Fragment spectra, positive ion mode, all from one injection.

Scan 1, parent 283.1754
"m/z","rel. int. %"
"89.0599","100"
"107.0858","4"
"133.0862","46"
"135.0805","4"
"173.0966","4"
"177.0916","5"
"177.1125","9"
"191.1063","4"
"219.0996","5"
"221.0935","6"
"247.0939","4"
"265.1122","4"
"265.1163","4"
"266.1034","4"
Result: [M+H]+ of C12H26O7; best candidate, uncertain: Hexaethylene glycol, OCCOCCOCCOCCOCCOCCO. Class: Organooxygen compounds. (p = 0.68). Retention time: 214 s.
Peak assignments: m/z 177.1125 C8H17O4+; m/z 89.0599 C4H9O2+
Candidates for C12H26O7 [M+H]+, with the chance of each: Hexaethylene glycol, OCCOCCOCCOCCOCCOCCO 68%; not listed 32%

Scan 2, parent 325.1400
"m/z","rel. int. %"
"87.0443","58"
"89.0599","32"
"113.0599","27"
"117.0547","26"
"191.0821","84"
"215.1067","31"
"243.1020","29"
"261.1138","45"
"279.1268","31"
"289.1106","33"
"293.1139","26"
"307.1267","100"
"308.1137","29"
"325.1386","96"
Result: Ion formula C15H21N2O6+; adduct and structure open. (p = 1.00). Retention time: 227 s.
Peak assignments: m/z 325.1386 C15H21N2O6+ (precursor); m/z 308.1137 C15H18NO6+ loss of NH3; m/z 293.1139 C14H17N2O5+ loss of CH4O; m/z 215.1067 C14H15O2+; m/z 191.0821 C10H11N2O2+; m/z 117.0547 C5H9O3+; m/z 113.0599 C6H9O2+; m/z 89.0599 C4H9O2+; m/z 87.0443 C4H7O2+

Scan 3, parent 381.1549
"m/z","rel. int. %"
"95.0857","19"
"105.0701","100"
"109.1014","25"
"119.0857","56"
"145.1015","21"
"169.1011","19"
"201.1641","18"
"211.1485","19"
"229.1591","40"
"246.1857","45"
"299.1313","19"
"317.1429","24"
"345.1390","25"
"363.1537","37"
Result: Ion formula probably C19H25O8+. (p = 0.73). Retention time: 232 s.
Peak assignments: m/z 229.1591 C16H21O+; m/z 211.1485 C16H19+; m/z 201.1641 C15H21+; m/z 169.1011 C13H13+; m/z 145.1015 C11H13+; m/z 119.0857 C9H11+; m/z 109.1014 C8H13+; m/z 105.0701 C8H9+; m/z 95.0857 C7H11+

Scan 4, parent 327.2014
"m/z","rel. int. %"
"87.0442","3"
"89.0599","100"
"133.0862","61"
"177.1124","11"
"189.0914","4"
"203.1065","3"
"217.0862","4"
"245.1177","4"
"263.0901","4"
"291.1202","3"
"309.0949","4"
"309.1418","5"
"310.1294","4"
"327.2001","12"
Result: [M+H]+ of C14H30O8; probably heptaethylene glycol, OCCOCCOCCOCCOCCOCCOCCO or a near isomer. (p = 0.70). Retention time: 216 s.
Peak assignments: m/z 327.2001 C14H31O8+ (precursor); m/z 177.1124 C8H17O4+; m/z 89.0599 C4H9O2+
Candidates for C14H30O8 [M+H]+, with the chance of each: heptaethylene glycol, OCCOCCOCCOCCOCCOCCOCCO 14%; not listed 86%

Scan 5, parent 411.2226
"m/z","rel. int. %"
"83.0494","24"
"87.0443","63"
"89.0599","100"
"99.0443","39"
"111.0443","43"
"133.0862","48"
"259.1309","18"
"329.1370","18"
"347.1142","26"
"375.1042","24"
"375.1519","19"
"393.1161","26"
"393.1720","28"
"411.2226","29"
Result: Ion C18H35O10+, likely [M+H]+ of C18H34O10; structure open. A better scan would help confirm this. (p = 0.81). Retention time: 213 s.
Peak assignments: m/z 411.2226 C18H35O10+ (precursor); m/z 111.0443 C6H7O2+; m/z 99.0443 C5H7O2+; m/z 89.0599 C4H9O2+; m/z 87.0443 C4H7O2+; m/z 83.0494 C5H7O+

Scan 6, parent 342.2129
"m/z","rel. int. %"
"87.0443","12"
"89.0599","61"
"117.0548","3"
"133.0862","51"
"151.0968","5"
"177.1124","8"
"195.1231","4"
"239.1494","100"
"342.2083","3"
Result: Ion C14H32NO8+, likely [M+NH4]+ of C14H28O8; structure open. (p = 0.85). Retention time: 221 s.
Peak assignments: m/z 239.1494 C10H23O6+; m/z 177.1124 C8H17O4+; m/z 151.0968 C6H15O4+; m/z 89.0599 C4H9O2+; m/z 87.0443 C4H7O2+
Candidates for C14H28O8 [M+NH4]+, with the chance of each: COC(=O)CCOCCOCCOCCOCCOCCO 5%; CC(C)(OCCOCCOCCOCCOCCO)C(=O)O (in silico) 4%; formylmethyl hexaethylene glycol, O=CCOCCOCCOCCOCCOCCOCCO 3%; not listed 88%

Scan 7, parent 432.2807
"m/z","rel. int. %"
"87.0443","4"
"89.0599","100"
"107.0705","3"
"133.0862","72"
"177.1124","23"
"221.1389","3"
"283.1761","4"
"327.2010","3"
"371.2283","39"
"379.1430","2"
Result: [M+NH4]+ of C18H38O10, probably Nonaethylene glycol, OCCOCCOCCOCCOCCOCCOCCOCCOCCO. Class: Organooxygen compounds. (p = 0.71). Retention time: 215 s.
Peak assignments: m/z 371.2283 C16H35O9+ (piece *OCCOCCOCCOCCOCCOCCOCCOCCO); m/z 177.1124 C8H17O4+ (piece *CCOCCOCCOCCO); m/z 89.0599 C4H9O2+ (piece *CCOCCO); m/z 87.0443 C4H7O2+
Candidates for C18H38O10 [M+NH4]+, with the chance of each: Nonaethylene glycol, OCCOCCOCCOCCOCCOCCOCCOCCOCCO 71%; not listed 29%

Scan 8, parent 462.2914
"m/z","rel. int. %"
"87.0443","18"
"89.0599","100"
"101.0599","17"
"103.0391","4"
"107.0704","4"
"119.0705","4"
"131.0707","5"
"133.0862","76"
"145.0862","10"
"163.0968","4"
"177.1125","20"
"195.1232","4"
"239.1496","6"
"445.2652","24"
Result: [M+NH4]+ of C19H40O11; a weak lead is OCCOCCOCCOCCOCCOCCOCCOCCOCCOCO or something close to it. (p = 0.51). Retention time: 218 s.
Peak assignments: m/z 445.2652 C19H41O11+ loss of NH3; m/z 239.1496 C10H23O6+; m/z 195.1232 C8H19O5+; m/z 177.1125 C8H17O4+; m/z 145.0862 C7H13O3+; m/z 131.0707 C6H11O3+; m/z 101.0599 C5H9O2+; m/z 89.0599 C4H9O2+; m/z 87.0443 C4H7O2+
Candidates for C19H40O11 [M+NH4]+, with the chance of each: OCCOCCOCCOCCOCCOCCOCCOCCOCC(O)CO (in silico) 8%; OCCOCCOCCOCCOCCOCCOCCOCCOCCOCO 3%; not listed 89%

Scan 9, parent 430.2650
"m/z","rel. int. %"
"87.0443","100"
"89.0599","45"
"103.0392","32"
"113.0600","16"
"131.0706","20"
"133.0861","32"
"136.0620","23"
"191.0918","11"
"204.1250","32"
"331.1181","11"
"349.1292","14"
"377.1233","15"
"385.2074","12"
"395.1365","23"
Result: Ion C18H40NO10+, likely [M+NH4]+ of C18H36O10; structure open. A better scan would help confirm this. (p = 0.91). Retention time: 215 s.
Peak assignments: m/z 385.2074 C16H33O10+ loss of C2H7N; m/z 191.0918 C8H15O5+; m/z 131.0706 C6H11O3+; m/z 113.0600 C6H9O2+; m/z 103.0392 C4H7O3+; m/z 89.0599 C4H9O2+; m/z 87.0443 C4H7O2+

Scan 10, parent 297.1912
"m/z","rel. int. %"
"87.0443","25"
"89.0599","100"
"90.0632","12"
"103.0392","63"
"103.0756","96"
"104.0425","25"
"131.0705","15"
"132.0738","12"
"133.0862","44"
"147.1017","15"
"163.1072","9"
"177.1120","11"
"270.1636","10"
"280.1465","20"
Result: [M+H]+ of C13H28O7; best candidate, uncertain: hexaethylene glycol monomethyl ether, COCCOCCOCCOCCOCCOCCO. Class: Organooxygen compounds. (p = 0.53). Retention time: 218 s.
Peak assignments: m/z 177.1120 C8H17O4+; m/z 147.1017 C7H15O3+; m/z 131.0705 C6H11O3+; m/z 103.0756 C5H11O2+; m/z 103.0392 C4H7O3+; m/z 89.0599 C4H9O2+; m/z 87.0443 C4H7O2+
Candidates for C13H28O7 [M+H]+, with the chance of each: hexaethylene glycol monomethyl ether, COCCOCCOCCOCCOCCOCCO 53%; not listed 47%

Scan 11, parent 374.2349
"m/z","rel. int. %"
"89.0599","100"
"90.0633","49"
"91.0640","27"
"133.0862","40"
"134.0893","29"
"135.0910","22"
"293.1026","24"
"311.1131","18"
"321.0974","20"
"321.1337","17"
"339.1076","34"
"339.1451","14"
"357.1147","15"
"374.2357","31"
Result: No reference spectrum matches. No formula scored well. Fragments with one fitting formula: 89.0599 C4H9O2+. Commonly read as 89.0599 (polyethylene glycol unit), though other structures fit. Retention time: 216 s.

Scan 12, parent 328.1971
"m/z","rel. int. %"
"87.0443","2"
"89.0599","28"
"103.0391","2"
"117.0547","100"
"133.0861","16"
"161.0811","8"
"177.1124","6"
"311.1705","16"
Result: [M+NH4]+ of C13H26O8, probably COC(=O)COCCOCCOCCOCCOCCO. Class: Carboxylic acids and derivatives. (p = 0.73). Retention time: 224 s.
Peak assignments: m/z 311.1705 C13H27O8+ loss of NH3; m/z 177.1124 C8H17O4+ (piece *CCOCCOCCOCCO); m/z 161.0811 C7H13O4+; m/z 117.0547 C5H9O3+; m/z 89.0599 C4H9O2+ (piece *CCOCCO)
Candidates for C13H26O8 [M+NH4]+, with the chance of each: COC(=O)COCCOCCOCCOCCOCCO 73%; not listed 27%

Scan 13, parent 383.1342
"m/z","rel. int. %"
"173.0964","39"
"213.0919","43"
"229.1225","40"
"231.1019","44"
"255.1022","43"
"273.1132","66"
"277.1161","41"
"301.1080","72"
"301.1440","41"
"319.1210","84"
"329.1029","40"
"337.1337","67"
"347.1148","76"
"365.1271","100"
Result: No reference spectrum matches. No formula scored well. Neutral losses: 3 H2O to 329.1029. Retention time: 217 s.

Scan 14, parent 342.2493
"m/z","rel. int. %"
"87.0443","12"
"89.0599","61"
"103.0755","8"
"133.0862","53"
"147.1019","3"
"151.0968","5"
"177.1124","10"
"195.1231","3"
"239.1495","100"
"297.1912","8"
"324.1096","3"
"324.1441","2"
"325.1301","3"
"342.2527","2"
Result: Ion C15H36NO7+, likely [M+NH4]+ of C15H32O7; structure open. (p = 0.80). Retention time: 219 s.
Peak assignments: m/z 342.2527 C15H36NO7+ (precursor); m/z 297.1912 C13H29O7+ loss of C2H7N; m/z 239.1495 C10H23O6+; m/z 177.1124 C8H17O4+; m/z 151.0968 C6H15O4+; m/z 103.0755 C5H11O2+; m/z 89.0599 C4H9O2+; m/z 87.0443 C4H7O2+

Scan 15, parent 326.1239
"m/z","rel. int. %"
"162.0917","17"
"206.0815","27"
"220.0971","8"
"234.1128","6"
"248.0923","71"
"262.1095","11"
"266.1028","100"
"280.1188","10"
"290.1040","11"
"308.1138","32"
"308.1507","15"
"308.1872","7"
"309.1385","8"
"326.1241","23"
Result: [M+H]+ of C15H19NO7; a weak lead is O=C(O)CCCC(NC(Cc1ccc(O)cc1)C(=O)O)C(=O)O or something close to it. (p = 0.58). Retention time: 234 s.
Peak assignments: m/z 326.1241 C15H20NO7+ (precursor); m/z 308.1138 C15H18NO6+ loss of H2O; m/z 280.1188 C14H18NO5+ loss of CH2O2; m/z 266.1028 C13H16NO5+ loss of C2H4O2; m/z 248.0923 C13H14NO4+ loss of C2H6O3; m/z 234.1128 C13H16NO3+ loss of C2H4O4; m/z 220.0971 C12H14NO3+; m/z 206.0815 C11H12NO3+; m/z 162.0917 C10H12NO+
Candidates for C15H19NO7 [M+H]+, with the chance of each: O=C(O)CCCC(NC(Cc1ccc(O)cc1)C(=O)O)C(=O)O 29%; CC(=O)OC(C)C(NC(Cc1ccc(O)cc1)C(=O)O)C(=O)O 18%; not listed 53%

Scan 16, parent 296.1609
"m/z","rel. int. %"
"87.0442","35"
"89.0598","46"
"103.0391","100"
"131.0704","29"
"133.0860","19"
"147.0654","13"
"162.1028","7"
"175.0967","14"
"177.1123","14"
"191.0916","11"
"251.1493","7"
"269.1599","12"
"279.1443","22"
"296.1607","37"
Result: Ion formula probably C14H22N3O4+. Another ion of the same compound would help confirm this. (p = 0.74). Retention time: 217 s.
Peak assignments: m/z 296.1607 C14H22N3O4+ (precursor); m/z 175.0967 C8H15O4+; m/z 162.1028 C9H12N3+; m/z 147.0654 C6H11O4+; m/z 131.0704 C6H11O3+; m/z 103.0391 C4H7O3+; m/z 87.0442 C4H7O2+

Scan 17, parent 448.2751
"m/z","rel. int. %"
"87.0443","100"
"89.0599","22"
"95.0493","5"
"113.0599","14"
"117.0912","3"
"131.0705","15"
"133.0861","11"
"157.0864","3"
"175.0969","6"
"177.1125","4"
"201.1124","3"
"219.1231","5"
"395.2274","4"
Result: Ion formula probably C18H42NO11+. (p = 0.66). Retention time: 216 s.
Peak assignments: m/z 219.1231 C10H19O5+; m/z 175.0969 C8H15O4+; m/z 131.0705 C6H11O3+; m/z 113.0599 C6H9O2+; m/z 95.0493 C6H7O+; m/z 89.0599 C4H9O2+; m/z 87.0443 C4H7O2+

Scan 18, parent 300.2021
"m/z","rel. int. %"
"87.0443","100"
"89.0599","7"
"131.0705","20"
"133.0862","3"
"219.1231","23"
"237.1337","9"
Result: [M+NH4]+ of C12H26O7; a weak lead is Hexaethylene glycol, OCCOCCOCCOCCOCCOCCO or something close to it. (p = 0.61). Retention time: 219 s.
Peak assignments: m/z 237.1337 C10H21O6+ loss of C2H9NO; m/z 219.1231 C10H19O5+ loss of C2H11NO2; m/z 131.0705 C6H11O3+; m/z 89.0599 C4H9O2+; m/z 87.0443 C4H7O2+
Candidates for C12H26O7 [M+NH4]+, with the chance of each: Hexaethylene glycol, OCCOCCOCCOCCOCCOCCO 47%; not listed 53%

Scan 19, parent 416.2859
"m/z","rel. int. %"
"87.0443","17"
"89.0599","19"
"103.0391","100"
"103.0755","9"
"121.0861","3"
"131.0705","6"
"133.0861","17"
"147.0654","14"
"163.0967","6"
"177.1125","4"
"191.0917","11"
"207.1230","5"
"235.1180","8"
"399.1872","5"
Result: Ion C18H42NO9+, likely [M+NH4]+ of C18H38O9; structure open. (p = 0.74). Retention time: 222 s.
Peak assignments: m/z 207.1230 C9H19O5+; m/z 191.0917 C8H15O5+; m/z 177.1125 C8H17O4+; m/z 163.0967 C7H15O4+; m/z 147.0654 C6H11O4+; m/z 131.0705 C6H11O3+; m/z 103.0755 C5H11O2+; m/z 103.0391 C4H7O3+; m/z 89.0599 C4H9O2+; m/z 87.0443 C4H7O2+

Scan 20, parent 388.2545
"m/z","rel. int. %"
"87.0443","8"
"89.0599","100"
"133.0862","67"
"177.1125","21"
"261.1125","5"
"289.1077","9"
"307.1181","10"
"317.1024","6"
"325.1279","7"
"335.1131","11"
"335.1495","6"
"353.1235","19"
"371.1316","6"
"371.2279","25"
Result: [M+NH4]+ of C16H34O9, probably Octaethylene glycol, OCCOCCOCCOCCOCCOCCOCCOCCO. (p = 0.85). Retention time: 229 s.
Peak assignments: m/z 371.2279 C16H35O9+ loss of NH3; m/z 177.1125 C8H17O4+ (piece *CCOCCOCCOCCO); m/z 89.0599 C4H9O2+ (piece *CCOCCO); m/z 87.0443 C4H7O2+
Candidates for C16H34O9 [M+NH4]+, with the chance of each: Octaethylene glycol, OCCOCCOCCOCCOCCOCCOCCOCCO 85%; not listed 15%

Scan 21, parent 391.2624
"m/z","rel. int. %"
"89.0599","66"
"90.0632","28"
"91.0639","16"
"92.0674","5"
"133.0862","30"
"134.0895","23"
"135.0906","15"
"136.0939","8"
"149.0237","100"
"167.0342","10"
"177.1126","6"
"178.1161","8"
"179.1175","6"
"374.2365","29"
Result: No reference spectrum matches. Ranked ion formulas (unconfirmed): C19H39N2O4S+, score 0.63. The first would be C19H38N2O4S as [M+H]+. Under C19H39N2O4S+: fragments: 374.2365 C19H36NO4S+, 179.1175 C10H15N2O+, 167.0342 C8H7O4+, 149.0237 C8H5O3+. Neutral losses: NH3 to 374.2365. Retention time: 214 s.

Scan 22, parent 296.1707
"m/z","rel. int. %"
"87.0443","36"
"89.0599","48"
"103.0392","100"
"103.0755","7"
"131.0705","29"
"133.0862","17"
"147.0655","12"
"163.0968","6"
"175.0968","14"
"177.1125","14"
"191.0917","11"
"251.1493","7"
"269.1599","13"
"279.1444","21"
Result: [M+NH4]+ of C12H22O7; best candidate, uncertain: 1,4,7,10,13,16-hexaoxacyclooctadecan-2-one, O=C1COCCOCCOCCOCCOCCO1. (p = 0.66). Retention time: 213 s.
Peak assignments: m/z 279.1444 C12H23O7+ loss of NH3; m/z 269.1599 C11H25O7+ loss of HCN; m/z 251.1493 C11H23O6+ loss of CH3NO; m/z 191.0917 C8H15O5+; m/z 177.1125 C8H17O4+; m/z 175.0968 C8H15O4+; m/z 163.0968 C7H15O4+; m/z 147.0655 C6H11O4+; m/z 131.0705 C6H11O3+; m/z 103.0755 C5H11O2+; m/z 103.0392 C4H7O3+; m/z 89.0599 C4H9O2+; m/z 87.0443 C4H7O2+
Candidates for C12H22O7 [M+NH4]+, with the chance of each: 1,4,7,10,13,16-hexaoxacyclooctadecan-2-one, O=C1COCCOCCOCCOCCOCCO1 66%; not listed 34%

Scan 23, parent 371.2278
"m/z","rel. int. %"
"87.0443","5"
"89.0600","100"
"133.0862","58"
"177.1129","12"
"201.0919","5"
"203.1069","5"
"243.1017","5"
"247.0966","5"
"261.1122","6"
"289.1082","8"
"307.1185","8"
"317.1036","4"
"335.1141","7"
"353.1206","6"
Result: [M+H]+ of C16H34O9; best candidate, uncertain: Octaethylene glycol, OCCOCCOCCOCCOCCOCCOCCOCCO. (p = 0.62). Retention time: 232 s.
Peak assignments: m/z 203.1069 C13H15O2+; m/z 201.0919 C13H13O2+; m/z 177.1129 C8H17O4+; m/z 89.0600 C4H9O2+; m/z 87.0443 C4H7O2+
Candidates for C16H34O9 [M+H]+, with the chance of each: Octaethylene glycol, OCCOCCOCCOCCOCCOCCOCCOCCO 62%; not listed 38%

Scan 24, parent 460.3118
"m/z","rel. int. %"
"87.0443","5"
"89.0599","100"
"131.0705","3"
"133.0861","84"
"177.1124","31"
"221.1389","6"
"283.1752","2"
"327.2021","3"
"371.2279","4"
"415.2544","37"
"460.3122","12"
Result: [M+NH4]+ of C20H42O10; best candidate, uncertain: PEG-10EO, CCOCCOCCOCCOCCOCCOCCOCCOCCOCCO. (p = 0.55). Retention time: 230 s.
Peak assignments: m/z 460.3122 C20H46NO10+ (precursor); m/z 415.2544 C18H39O10+ loss of C2H7N; m/z 221.1389 C10H21O5+; m/z 177.1124 C8H17O4+; m/z 89.0599 C4H9O2+; m/z 87.0443 C4H7O2+
Candidates for C20H42O10 [M+NH4]+, with the chance of each: PEG-10EO, CCOCCOCCOCCOCCOCCOCCOCCOCCOCCO 55%; not listed 45%

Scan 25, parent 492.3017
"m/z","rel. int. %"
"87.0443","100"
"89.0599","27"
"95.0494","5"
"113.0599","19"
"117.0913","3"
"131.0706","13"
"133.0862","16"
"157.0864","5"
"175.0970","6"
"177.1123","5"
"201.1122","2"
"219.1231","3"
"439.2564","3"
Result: [M+NH4]+ of C20H42O12; a weak lead is OCCOCCOCCOCCOCCOOCCOCCOCCOCCOCCO or something close to it. (p = 0.52). Retention time: 228 s.
Peak assignments: m/z 177.1123 C8H17O4+; m/z 175.0970 C8H15O4+; m/z 157.0864 C8H13O3+; m/z 131.0706 C6H11O3+; m/z 113.0599 C6H9O2+; m/z 95.0494 C6H7O+; m/z 89.0599 C4H9O2+; m/z 87.0443 C4H7O2+
Candidates for C20H42O12 [M+NH4]+, with the chance of each: OCCOCCOCCOCCOCCOOCCOCCOCCOCCOCCO 20%; not listed 80%

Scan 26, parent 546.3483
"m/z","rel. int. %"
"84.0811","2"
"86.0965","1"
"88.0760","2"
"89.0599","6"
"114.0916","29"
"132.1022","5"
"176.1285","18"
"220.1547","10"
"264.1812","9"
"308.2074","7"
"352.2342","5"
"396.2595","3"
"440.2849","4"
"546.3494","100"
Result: Ion C24H52NO12+, likely [M+H]+ of C24H51NO12; structure open. (p = 0.82). Retention time: 215 s.
Peak assignments: m/z 546.3494 C24H52NO12+ (precursor); m/z 396.2595 C18H38NO8+; m/z 352.2342 C16H34NO7+; m/z 308.2074 C14H30NO6+; m/z 264.1812 C12H26NO5+; m/z 220.1547 C10H22NO4+; m/z 176.1285 C8H18NO3+; m/z 132.1022 C6H14NO2+; m/z 114.0916 C6H12NO+; m/z 89.0599 C4H9O2+; m/z 88.0760 C4H10NO+; m/z 84.0811 C5H10N+
Candidates for C24H51NO12 [M+H]+, with the chance of each: OCCOCCOCCOCCOCCOCCNCCOCCOCCOCCOCCOCCO 16%; OCCOCCOCCOCCNCCOCCOCCOCCOCCOCCOCCOCCO 8%; OCCOCCOCCOCCOCCNCCOCCOCCOCCOCCOCCOCCO 4%; not listed 72%

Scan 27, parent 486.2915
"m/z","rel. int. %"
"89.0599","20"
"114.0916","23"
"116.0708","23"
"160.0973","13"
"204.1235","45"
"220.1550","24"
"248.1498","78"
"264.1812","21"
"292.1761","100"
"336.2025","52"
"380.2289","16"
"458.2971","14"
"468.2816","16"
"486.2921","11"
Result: Ion formula probably C21H44NO11+. (p = 0.68). Retention time: 235 s.
Peak assignments: m/z 486.2921 C21H44NO11+ (precursor); m/z 468.2816 C21H42NO10+ loss of H2O; m/z 458.2971 C20H44NO10+ loss of CO; m/z 380.2289 C17H34NO8+; m/z 336.2025 C15H30NO7+; m/z 292.1761 C13H26NO6+; m/z 264.1812 C12H26NO5+; m/z 248.1498 C11H22NO5+; m/z 220.1550 C10H22NO4+; m/z 204.1235 C9H18NO4+; m/z 160.0973 C7H14NO3+; m/z 116.0708 C5H10NO2+; m/z 114.0916 C6H12NO+; m/z 89.0599 C4H9O2+
Candidates for C21H43NO11 [M+H]+, with the chance of each: O=CN(CCOCCOCCOCCOCCO)CCOCCOCCOCCOCCO (in silico) 10%; O=CN(CCOCCOCCOCCO)CCOCCOCCOCCOCCOCCO (in silico) 3%; not listed 87%

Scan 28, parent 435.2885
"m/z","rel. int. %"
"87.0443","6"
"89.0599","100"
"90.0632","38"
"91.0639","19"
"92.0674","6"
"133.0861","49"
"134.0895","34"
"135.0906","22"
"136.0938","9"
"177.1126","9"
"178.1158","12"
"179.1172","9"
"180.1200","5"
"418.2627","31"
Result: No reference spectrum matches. No formula scored well. Neutral losses: NH3 to 418.2627. Fragments with one fitting formula: 89.0599 C4H9O2+, 87.0443 C4H7O2+. Commonly read as 89.0599 (polyethylene glycol unit), though other structures fit. Retention time: 230 s.

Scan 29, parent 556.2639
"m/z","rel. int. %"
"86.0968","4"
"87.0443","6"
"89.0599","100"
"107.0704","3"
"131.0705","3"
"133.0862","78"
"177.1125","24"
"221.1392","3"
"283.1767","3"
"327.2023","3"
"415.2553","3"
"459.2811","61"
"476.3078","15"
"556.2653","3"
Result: [M+NH4]+ of C20H42O14S; best candidate, uncertain: O=S(=O)(O)OCCOCCOCCOCCOCCOCCOCCOCCOCCOCCO. (p = 0.65). Retention time: 223 s.
Peak assignments: m/z 556.2653 C20H46NO14S+ (precursor); m/z 459.2811 C20H43O11+ loss of H3NO3S; m/z 177.1125 C8H17O4+; m/z 89.0599 C4H9O2+; m/z 87.0443 C4H7O2+
Candidates for C20H42O14S [M+NH4]+, with the chance of each: O=S(=O)(O)OCCOCCOCCOCCOCCOCCOCCOCCOCCOCCO 65%; not listed 35%

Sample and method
Source given for the study: environmental samples
MS platform: Q Exactive
Preparation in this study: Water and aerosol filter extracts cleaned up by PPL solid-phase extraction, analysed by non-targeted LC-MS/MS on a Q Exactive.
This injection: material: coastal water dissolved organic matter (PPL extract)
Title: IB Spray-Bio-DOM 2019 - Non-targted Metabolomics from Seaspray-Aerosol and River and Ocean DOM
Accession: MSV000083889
